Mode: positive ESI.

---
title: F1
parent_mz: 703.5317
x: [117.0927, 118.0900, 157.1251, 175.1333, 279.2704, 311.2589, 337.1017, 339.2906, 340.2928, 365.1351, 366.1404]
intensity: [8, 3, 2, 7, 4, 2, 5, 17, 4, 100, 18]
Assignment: Formula candidates: C39H76O8P+, score 0.23. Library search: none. Observed at 10.0 min.

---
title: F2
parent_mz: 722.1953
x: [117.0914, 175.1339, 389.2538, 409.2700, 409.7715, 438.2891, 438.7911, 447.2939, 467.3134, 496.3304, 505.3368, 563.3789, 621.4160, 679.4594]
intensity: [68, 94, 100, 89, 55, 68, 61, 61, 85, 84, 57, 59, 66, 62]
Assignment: No formula scored well. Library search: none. Observed at 9.5 min.

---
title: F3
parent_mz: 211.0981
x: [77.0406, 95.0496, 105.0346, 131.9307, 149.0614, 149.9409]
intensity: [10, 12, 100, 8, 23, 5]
ann: ["C6H5+ loss of C5H10O4", "C6H7O+ loss of C5H8O3", "C7H5O+ loss of C4H10O3", null, "C9H9O2+ loss of C2H6O2", null]
Assignment: Tentatively 2-(2-Hydroxyethoxy)ethyl benzoate, O=C(OCCOCCO)c1ccccc1 or a related isomer (C11H14O4, [M+H]+). Likely class: Benzene and substituted derivatives. Observed at 7.2 min.
Chance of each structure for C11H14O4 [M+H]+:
2-(2-Hydroxyethoxy)ethyl benzoate, O=C(OCCOCCO)c1ccccc1 44%
none of these 56%

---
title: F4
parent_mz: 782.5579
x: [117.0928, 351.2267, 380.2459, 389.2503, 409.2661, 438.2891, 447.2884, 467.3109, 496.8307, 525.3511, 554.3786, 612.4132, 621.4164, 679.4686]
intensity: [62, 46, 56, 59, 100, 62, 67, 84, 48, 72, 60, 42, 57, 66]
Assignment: Low-mass fragments fit 117.0928 C6H13O2+. No formula scored well. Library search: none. Observed at 11.9 min.

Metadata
Acquired on: maXis
Sample: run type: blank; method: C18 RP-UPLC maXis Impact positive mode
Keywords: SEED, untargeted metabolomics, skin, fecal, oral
